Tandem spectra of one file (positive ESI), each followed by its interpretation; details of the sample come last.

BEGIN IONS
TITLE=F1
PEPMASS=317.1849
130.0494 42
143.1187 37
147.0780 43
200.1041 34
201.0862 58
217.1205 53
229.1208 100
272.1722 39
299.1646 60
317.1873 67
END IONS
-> By mass alone: 143.1187 C7H15N2O+, 130.0494 C5H8NO3+. tR 74 s.

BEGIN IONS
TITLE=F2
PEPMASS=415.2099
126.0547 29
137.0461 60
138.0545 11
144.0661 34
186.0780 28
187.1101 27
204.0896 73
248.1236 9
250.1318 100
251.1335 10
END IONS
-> By mass alone: 144.0661 C6H10NO3+. tR 75 s.

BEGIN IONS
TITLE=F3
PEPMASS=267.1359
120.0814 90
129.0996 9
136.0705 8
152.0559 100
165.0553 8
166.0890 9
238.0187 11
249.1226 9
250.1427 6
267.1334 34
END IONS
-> Tentative composition C13H19N2O4+. This scan alone may not settle the call. tR 75 s.

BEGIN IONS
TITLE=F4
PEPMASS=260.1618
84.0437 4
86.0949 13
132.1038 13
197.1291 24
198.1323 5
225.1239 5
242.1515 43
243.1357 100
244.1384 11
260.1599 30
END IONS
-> Ion formula C11H22N3O4+; adduct and structure open. This scan alone may not settle the call. tR 75 s.

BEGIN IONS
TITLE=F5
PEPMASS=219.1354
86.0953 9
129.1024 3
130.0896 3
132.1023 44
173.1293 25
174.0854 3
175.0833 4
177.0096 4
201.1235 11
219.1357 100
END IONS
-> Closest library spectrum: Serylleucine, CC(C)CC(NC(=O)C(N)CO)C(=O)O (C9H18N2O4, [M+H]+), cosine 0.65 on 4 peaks; too weak to name it. Candidate ion formulas, none certain: C9H19N2O4+ (score 0.82, explains 50%). Top candidate: [M+H]+ of C9H18N2O4. If C9H19N2O4+: assigned ions: 201.1235 C9H17N2O3+, 173.1293 C8H17N2O2+, 132.1023 C6H14NO2+, 129.1024 C6H13N2O+. Precursor loses H2O to 201.1235, CH2O2 to 173.1293. tR 75 s.

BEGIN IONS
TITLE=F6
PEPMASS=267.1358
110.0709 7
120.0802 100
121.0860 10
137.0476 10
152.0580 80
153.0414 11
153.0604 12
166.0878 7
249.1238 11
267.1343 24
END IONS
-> C13H19N2O4+; most likely C13H18N2O4 as [M+H]+. No structure assigned. This scan alone may not settle the call. Confidence 0.74. tR 76 s.
Assigned peaks: 120.0802: C8H10N+ (C5H9NO4 lost); 137.0476: C7H7NO2+•; 152.0580: C7H8N2O2+•; 153.0414: C7H7NO3+•; 249.1238: C13H17N2O3+ (H2O lost); 267.1343: precursor

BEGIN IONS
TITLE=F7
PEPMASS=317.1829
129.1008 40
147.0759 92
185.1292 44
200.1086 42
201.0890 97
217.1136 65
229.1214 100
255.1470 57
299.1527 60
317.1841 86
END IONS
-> Tentative composition C13H25N4O5+. This scan alone may not settle the call. tR 76 s.

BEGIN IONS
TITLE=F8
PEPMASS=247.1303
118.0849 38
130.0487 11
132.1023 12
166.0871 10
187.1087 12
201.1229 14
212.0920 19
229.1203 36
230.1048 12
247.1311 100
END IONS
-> Precursor loses H2O + NH3 to 212.0920, CH2O2 to 201.1229, C2H4O2 to 187.1087. By mass alone: 132.1023 C6H14NO2+. tR 76 s.

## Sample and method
Source: Mus musculus
Acquired on: maXis
Preparation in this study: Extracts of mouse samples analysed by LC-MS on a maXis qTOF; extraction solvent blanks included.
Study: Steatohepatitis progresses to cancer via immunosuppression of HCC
